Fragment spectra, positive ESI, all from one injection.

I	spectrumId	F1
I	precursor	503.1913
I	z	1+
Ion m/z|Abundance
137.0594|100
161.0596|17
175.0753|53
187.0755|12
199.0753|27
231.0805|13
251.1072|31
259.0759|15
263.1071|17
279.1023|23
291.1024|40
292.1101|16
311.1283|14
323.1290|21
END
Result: Fragments with one fitting formula: 137.0594 C8H9O2+. RT = 573 s

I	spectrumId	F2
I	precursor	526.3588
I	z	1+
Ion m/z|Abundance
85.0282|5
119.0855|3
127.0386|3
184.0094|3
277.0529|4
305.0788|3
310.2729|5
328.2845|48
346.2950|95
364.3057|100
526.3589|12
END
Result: Ion formula C25H52NO10+; adduct and structure open. RT = 575 s

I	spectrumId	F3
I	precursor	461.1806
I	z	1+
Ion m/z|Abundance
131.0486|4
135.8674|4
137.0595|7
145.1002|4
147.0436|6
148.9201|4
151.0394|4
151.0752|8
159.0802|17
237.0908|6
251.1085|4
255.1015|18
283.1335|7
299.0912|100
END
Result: Fragments with one fitting formula: 151.0752 C9H11O2+, 137.0595 C8H9O2+. RT = 578 s

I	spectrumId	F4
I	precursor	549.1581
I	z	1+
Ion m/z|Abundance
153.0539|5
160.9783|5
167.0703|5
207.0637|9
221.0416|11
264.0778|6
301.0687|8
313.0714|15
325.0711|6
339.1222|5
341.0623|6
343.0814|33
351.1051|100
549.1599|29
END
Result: Tentative composition C24H30NaO13+. RT = 580 s

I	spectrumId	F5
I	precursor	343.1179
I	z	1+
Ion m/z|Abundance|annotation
133.0280|100|C8H5O2+
137.0593|37|C8H9O2+
149.0593|19|C9H9O2+ (C10H10O4 lost)
150.0672|25|C9H10O2+•
171.0437|32|C11H7O2+ (C8H12O4 lost)
173.0594|23|C11H9O2+ (C8H10O4 lost)
201.0544|66|C12H9O3+ (C7H10O3 lost)
205.0646|10|C15H9O+ (C4H10O5 lost)
233.0595|13|C16H9O2+ (C3H10O4 lost)
237.0912|12|C16H13O2+ (C3H6O4 lost)
250.0624|12|C16H10O3+•
265.0859|28|C17H13O3+ (C2H6O3 lost)
292.0731|12|
293.0808|11|
END
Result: [M+H]+ of C19H18O6; a weak lead is Decarboxylated 8,5'-diferulic acid, COc1cc(C=Cc2cc(C=CC(=O)O)cc(OC)c2O)ccc1O or something close to it. RT = 583 s

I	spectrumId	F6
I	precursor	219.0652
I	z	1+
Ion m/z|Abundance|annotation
91.0540|6|C7H7+ (C5H4O4 lost)
113.0592|100|
115.0536|11|C9H7+ (C3H4O4 lost)
121.0643|6|C8H9O+ (C4H2O3 lost)
129.0694|7|C10H9+ (C2H2O4 lost)
130.0409|8|
131.0850|6|C10H11+ (C2O4 lost)
141.0696|7|C11H9+ (CH2O4 lost)
145.0643|32|C10H9O+ (C2H2O3 lost)
158.0356|17|C10H6O2+•
158.0721|6|
173.0592|30|C11H9O2+ (CH2O2 lost)
174.0672|17|C11H10O2+•
201.0542|14|C12H9O3+ (H2O lost)
END
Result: Ion C12H11O4+, likely [M+H]+ of C12H10O4; structure open. RT = 584 s

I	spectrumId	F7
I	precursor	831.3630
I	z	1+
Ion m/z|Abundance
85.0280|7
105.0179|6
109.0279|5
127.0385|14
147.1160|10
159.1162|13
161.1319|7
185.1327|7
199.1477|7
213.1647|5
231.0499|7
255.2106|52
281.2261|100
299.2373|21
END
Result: Fragments with one fitting formula: 161.1319 C12H17+, 159.1162 C12H15+, 147.1160 C11H15+, 127.0385 C6H7O3+, 109.0279 C6H5O2+, 105.0179 C3H5O4+, 85.0280 C4H5O2+. RT = 586 s

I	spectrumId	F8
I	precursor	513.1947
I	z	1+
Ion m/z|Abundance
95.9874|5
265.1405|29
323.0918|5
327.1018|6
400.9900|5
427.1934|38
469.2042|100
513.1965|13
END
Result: Ion C22H34NaO12+, likely [M+Na]+ of C22H34O12; structure open. RT = 587 s

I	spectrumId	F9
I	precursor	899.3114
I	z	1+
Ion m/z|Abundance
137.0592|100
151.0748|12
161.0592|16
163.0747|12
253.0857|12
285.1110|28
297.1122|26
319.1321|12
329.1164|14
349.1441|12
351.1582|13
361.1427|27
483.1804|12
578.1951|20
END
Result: Fragments with one fitting formula: 151.0748 C9H11O2+, 137.0592 C8H9O2+. RT = 595 s

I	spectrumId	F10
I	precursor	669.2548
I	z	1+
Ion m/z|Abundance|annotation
93.0696|19|C7H9+
121.0642|45|C8H9O+
125.0593|46|C7H9O2+
137.0592|100|C8H9O2+
149.0593|58|C9H9O2+
161.0594|37|C10H9O2+
175.0750|54|C11H11O2+
187.0746|25|C12H11O2+
251.1066|47|C17H15O2+
259.0753|13|C18H11O2+
279.1015|51|C18H15O3+
291.1020|53|
311.1279|46|
323.1279|26|
END
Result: Tentative composition C35H41O13+. RT = 598 s

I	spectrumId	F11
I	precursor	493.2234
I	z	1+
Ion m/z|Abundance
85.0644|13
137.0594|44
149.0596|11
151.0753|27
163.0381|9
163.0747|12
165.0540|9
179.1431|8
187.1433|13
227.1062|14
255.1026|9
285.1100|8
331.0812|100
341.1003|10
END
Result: Fragments with one fitting formula: 137.0594 C8H9O2+, 85.0644 C5H9O+. RT = 600 s

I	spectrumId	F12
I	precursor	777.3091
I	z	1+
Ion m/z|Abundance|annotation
102.8836|4|
159.0412|19|C8H8NaO2+
175.0362|16|C8H8NaO3+
344.8460|5|
356.1240|22|C20H20O6+•
384.1527|12|C20H25NaO6+•
397.1621|48|C23H25O6+
421.4386|5|
428.1785|14|C22H29NaO7+•
534.5693|5|
580.2272|13|
581.2354|10|
635.8824|6|
777.3090|100|C40H50NaO14+ (precursor)
END
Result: Ion C40H50NaO14+, likely [M+Na]+ of C40H50O14; structure open. Likely class: Dibenzylbutane lignans. RT = 600 s.
Candidates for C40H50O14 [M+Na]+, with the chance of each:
  COc1cc(C(O)C(CO)Oc2ccc(CC(CO)C(CO)Cc3ccc(OC(CO)C(O)c4ccc(O)c(OC)c4)c(OC)c3)cc2OC)ccc1O: 0.45
  COc1cc(C(O)C(CO)Oc2c(OC)cc(C(C)C(C)c3cc(OC)c(OC(CO)C(O)c4ccc(O)c(OC)c4)c(OC)c3)cc2OC)ccc1O (in silico): 0.03
  none of these: 0.52

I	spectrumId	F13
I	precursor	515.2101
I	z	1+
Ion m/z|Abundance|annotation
177.0536|8|C10H9O3+
191.1425|3|
201.0532|4|
237.1441|5|
267.1576|4|C15H23O4+
345.1152|3|
389.1060|6|C16H21O11+ (C6H15NaO lost)
399.1979|17|C18H32NaO8+ (C4H4O4 lost)
429.2094|12|C21H33O9+ (CH3NaO3 lost)
441.2093|100|
441.2789|4|
471.2195|59|C21H36NaO10+ (CO2 lost)
485.1987|64|C21H34NaO11+ (CH2O lost)
515.2090|17|C22H36NaO12+ (precursor)
END
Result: Tentative composition C22H36NaO12+. RT = 606 s

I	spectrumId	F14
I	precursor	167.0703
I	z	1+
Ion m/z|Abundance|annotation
91.0540|54|C7H7+ (C2H4O3 lost)
93.0695|80|C7H9+ (C2H2O3 lost)
95.0487|63|C6H7O+ (C3H4O2 lost)
105.0444|15|
121.0286|19|C7H5O2+ (C2H6O lost)
121.0642|44|C8H9O+ (CH2O2 lost)
123.0436|23|C7H7O2+ (C2H4O lost)
139.0544|23|
151.0238|100|
151.0372|18|
167.0695|26|C9H11O3+ (precursor)
END
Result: Ion C9H11O3+, likely [M+H]+ of C9H10O3; structure open. RT = 606 s.
Candidates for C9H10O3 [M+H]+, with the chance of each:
  2-(4-methylphenoxy)acetic acid, Cc1ccc(OCC(=O)O)cc1: 0.27
  (2-Methylphenoxy)acetic acid, Cc1ccccc1OCC(=O)O: 0.06
  none of these: 0.67

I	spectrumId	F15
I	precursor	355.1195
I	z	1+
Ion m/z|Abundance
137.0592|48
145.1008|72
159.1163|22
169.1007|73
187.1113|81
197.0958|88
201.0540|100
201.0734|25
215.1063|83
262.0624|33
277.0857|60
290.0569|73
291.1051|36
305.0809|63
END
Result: Fragments with one fitting formula: 169.1007 C13H13+, 159.1163 C12H15+, 145.1008 C11H13+, 137.0592 C8H9O2+. RT = 609 s

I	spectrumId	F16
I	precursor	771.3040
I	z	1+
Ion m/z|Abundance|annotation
249.1459|15|C13H22NaO3+
293.1360|38|
311.1443|7|
335.1467|4|
353.1570|18|
397.1469|100|C19H25O9+
END
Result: Tentative composition C34H52NaO18+. RT = 616 s

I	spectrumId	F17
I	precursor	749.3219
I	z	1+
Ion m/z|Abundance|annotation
93.0695|7|C7H9+
121.0641|13|C8H9O+
147.1162|17|C11H15+
157.1003|6|C12H13+
171.1167|11|C13H15+
175.1114|10|C12H15O+
189.1269|25|C13H17O+
193.1220|16|C12H17O2+
199.1114|21|C14H15O+
207.1377|29|C13H19O2+
211.1324|8|C12H19O3+
217.1220|100|C14H17O2+
235.1327|88|C14H19O3+
253.1431|15|C14H21O4+
END
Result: Tentative composition C34H53O18+. This ion alone may not settle the call. RT = 616 s

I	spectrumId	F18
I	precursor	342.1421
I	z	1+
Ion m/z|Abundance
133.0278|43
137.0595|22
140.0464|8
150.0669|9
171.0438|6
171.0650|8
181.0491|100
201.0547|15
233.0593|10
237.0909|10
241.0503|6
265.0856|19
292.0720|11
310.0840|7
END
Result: Ion formula C20H21O5+; adduct and structure open. What was isolated is the M+1 isotope of that ion. RT = 616 s

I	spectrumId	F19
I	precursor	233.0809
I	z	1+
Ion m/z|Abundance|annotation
117.0697|11|C9H9+ (C4H4O4 lost)
128.0618|28|C10H8+•
129.0697|77|C10H9+ (C3H4O4 lost)
131.0854|11|C10H11+ (C3H2O4 lost)
145.0647|16|C10H9O+ (C3H4O3 lost)
145.1010|14|C11H13+ (C2O4 lost)
157.0648|17|C11H9O+ (C2H4O3 lost)
158.0725|12|C11H10O+•
160.0517|31|C10H8O2+•
172.0519|15|C11H8O2+•
174.0676|100|C11H10O2+•
175.0754|51|C11H11O2+ (C2H2O2 lost)
187.0754|49|C12H11O2+ (CH2O2 lost)
189.0910|18|C12H13O2+ (CO2 lost)
END
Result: Ion C13H13O4+, likely [M+H]+ of C13H12O4; structure open. RT = 620 s

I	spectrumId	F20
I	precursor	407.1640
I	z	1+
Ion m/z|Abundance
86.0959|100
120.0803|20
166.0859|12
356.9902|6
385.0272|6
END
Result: Fragments with one fitting formula: 166.0859 C9H12NO2+, 120.0803 C8H10N+, 86.0959 C5H12N+. Often a marker: 120.0803 (phenylalanine immonium), 86.0959 (leucine or isoleucine immonium); isomers are possible. Candidate ion formulas, none certain: C20H27N2O5S+, score 0.24. RT = 622 s

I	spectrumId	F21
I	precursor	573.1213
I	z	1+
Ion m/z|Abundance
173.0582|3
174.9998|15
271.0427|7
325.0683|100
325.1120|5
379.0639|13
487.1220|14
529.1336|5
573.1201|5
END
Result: Ion C25H26NaO14+, likely [M+Na]+ of C25H26O14; structure open. RT = 626 s

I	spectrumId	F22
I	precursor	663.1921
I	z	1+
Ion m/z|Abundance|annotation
93.0697|7|C7H9+
95.0490|7|C6H7O+
97.0282|6|C5H5O2+
97.0646|3|
127.0396|3|
137.0595|14|C8H9O2+
153.0181|100|C7H5O4+
165.0546|6|C9H9O3+
183.0666|4|
193.0503|5|
195.0290|12|C9H7O5+
201.0763|7|
219.0297|4|
301.0717|25|
END
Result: Tentative composition C31H35O16+. RT = 629 s

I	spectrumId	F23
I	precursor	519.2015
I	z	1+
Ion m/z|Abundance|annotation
137.0593|100|C8H9O2+
161.0594|23|C10H9O2+
175.0752|34|C11H11O2+
187.0749|38|C12H11O2+
199.0755|19|C13H11O2+
237.0901|14|C16H13O2+
265.0854|34|C17H13O3+
285.1119|21|C17H17O4+
289.0855|16|C19H13O3+
297.1127|27|
309.1141|13|
321.1136|14|
332.2589|31|
390.2639|40|
END
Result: Ion C30H31O8+, likely [M+H]+ of C30H30O8; structure open. RT = 629 s

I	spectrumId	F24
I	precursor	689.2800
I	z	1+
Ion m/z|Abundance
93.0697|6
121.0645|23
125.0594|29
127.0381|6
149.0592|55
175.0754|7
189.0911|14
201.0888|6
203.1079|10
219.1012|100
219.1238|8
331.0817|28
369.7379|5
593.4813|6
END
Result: Fragments with one fitting formula: 127.0381 C6H7O3+, 125.0594 C7H9O2+, 121.0645 C8H9O+, 93.0697 C7H9+. RT = 631 s

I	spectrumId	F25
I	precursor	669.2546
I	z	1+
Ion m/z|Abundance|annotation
93.0694|14|C7H9+
121.0642|33|C8H9O+
125.0593|25|C7H9O2+
137.0592|100|C8H9O2+
149.0592|44|C9H9O2+
161.0593|26|C10H9O2+
175.0750|56|C11H11O2+
187.0749|23|C12H11O2+
247.0748|17|C17H11O2+
251.1065|38|C17H15O2+
279.1012|45|C18H15O3+
291.1014|47|C19H15O3+
311.1279|35|
323.1280|24|
END
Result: Tentative composition C35H41O13+. RT = 632 s

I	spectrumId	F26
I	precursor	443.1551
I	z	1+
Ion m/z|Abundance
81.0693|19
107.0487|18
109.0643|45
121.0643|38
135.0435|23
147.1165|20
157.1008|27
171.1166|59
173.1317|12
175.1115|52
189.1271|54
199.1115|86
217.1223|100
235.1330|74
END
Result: Fragments with one fitting formula: 173.1317 C13H17+, 171.1166 C13H15+, 157.1008 C12H13+, 147.1165 C11H15+, 121.0643 C8H9O+, 109.0643 C7H9O+, 107.0487 C7H7O+, 81.0693 C6H9+. RT = 633 s

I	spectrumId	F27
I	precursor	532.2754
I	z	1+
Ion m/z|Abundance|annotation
119.0853|5|C9H11+
127.0380|6|C6H7O3+
159.1168|5|C12H15+
161.0955|3|
171.1164|25|C13H15+
173.1322|20|C13H17+
185.1324|4|
187.1479|49|C14H19+
189.1276|4|
189.1634|52|C14H21+
213.1636|14|C16H21+
231.1742|100|C16H23O+
249.1849|20|C16H25O2+
407.6757|3|
END
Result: Ion C25H42NO11+, likely [M+NH4]+ of C25H38O11; structure open. RT = 636 s

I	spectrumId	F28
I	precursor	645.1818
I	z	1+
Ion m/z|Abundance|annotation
93.0694|5|C7H9+
109.0639|9|C7H9O+
121.0643|5|C8H9O+
125.0589|5|C7H9O2+
137.0591|34|C8H9O2+
147.0430|6|C9H7O2+
149.0591|8|C9H9O2+
153.0178|39|C7H5O4+
165.0540|22|C9H9O3+
195.0292|5|
258.0546|4|
299.0544|16|C16H11O6+
301.0699|16|C16H13O6+
317.0654|100|C16H13O7+
END
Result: Tentative composition C31H33O15+. RT = 639 s

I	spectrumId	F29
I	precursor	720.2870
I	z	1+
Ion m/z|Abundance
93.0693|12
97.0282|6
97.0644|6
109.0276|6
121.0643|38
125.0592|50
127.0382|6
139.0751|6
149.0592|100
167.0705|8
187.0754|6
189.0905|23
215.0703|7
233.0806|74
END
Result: Fragments with one fitting formula: 139.0751 C8H11O2+, 127.0382 C6H7O3+, 125.0592 C7H9O2+, 121.0643 C8H9O+, 109.0276 C6H5O2+, 97.0644 C6H9O+, 97.0282 C5H5O2+, 93.0693 C7H9+. RT = 642 s

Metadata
Species: Sorghum bicolor
MS platform: Orbitrap Fusion
Study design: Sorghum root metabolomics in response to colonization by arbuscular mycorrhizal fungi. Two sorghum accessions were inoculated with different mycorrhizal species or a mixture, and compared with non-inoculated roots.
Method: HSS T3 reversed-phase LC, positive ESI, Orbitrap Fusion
Strain: accession PI29
Material: root
Title: Sorghum Root Metabolomics
Keywords: Sorghum, root, plant
